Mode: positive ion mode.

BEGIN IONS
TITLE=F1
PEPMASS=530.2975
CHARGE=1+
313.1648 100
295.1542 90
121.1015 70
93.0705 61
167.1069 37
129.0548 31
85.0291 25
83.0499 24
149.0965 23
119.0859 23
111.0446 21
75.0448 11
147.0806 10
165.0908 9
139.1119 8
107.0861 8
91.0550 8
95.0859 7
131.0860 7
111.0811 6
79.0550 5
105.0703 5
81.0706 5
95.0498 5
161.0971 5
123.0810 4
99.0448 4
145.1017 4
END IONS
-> Fragments with one fitting formula: 131.0860 C10H11+, 121.1015 C9H13+, 119.0859 C9H11+, 111.0811 C7H11O+, 107.0861 C8H11+, 105.0703 C8H9+, 95.0859 C7H11+, 93.0705 C7H9+, 91.0550 C7H7+, 85.0291 C4H5O2+, 83.0499 C5H7O+, 79.0550 C6H7+, 75.0448 C3H7O2+. Ranked ion formulas (unconfirmed): C26H44NO10+ (score 0.46, explains 100%). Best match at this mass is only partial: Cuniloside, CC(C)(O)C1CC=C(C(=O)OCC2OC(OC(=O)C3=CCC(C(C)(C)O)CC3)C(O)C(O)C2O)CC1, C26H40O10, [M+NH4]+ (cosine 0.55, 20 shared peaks). Elutes at 259 s.

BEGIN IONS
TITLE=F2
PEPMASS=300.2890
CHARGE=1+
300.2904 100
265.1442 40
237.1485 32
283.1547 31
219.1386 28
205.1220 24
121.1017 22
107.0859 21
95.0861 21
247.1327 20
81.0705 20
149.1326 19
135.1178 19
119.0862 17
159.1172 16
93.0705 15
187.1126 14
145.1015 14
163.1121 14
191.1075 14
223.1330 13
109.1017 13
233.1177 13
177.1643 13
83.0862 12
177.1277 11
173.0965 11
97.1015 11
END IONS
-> Tentative composition C18H38NO2+. Elutes at 260 s.

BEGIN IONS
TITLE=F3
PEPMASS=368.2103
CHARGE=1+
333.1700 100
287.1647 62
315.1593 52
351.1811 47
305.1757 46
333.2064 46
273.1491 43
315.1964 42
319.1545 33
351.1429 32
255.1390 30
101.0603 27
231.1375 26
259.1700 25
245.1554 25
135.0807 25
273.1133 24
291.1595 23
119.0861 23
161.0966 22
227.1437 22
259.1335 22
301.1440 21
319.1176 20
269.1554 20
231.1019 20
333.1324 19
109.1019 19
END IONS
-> Likely calcium adduct ion: CaC18H34NO4+. Confidence 0.53. Elutes at 266 s.

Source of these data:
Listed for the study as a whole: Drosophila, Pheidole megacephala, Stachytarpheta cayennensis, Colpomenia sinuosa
MS platform: Q Exactive
Latitude and longitude as deposited: 21.62 N, 158.02 W
Method: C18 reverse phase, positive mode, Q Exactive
Material: seawater dissolved organic matter
Extract: methanol (100%)
Project: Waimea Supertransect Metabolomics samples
